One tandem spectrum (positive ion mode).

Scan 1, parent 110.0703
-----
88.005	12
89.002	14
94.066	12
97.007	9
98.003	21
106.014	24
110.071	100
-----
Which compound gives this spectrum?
Ion formula C5H8N3+; adduct and structure open. This scan alone may not settle the call. Elutes at 9.2 min.

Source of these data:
Organism listed for the study: Homo sapiens
Mass spectrometer: maXis
Medium: reinforced clostridial medium
Strain: Gemella sanguinis M325
Method: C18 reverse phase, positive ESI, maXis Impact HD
Material: culture supernatant
Setting: aerobic
Extract: SPE, 100% methanol elution
Dataset: HMP cultures full set
Tags: bacteria, cultures, gut
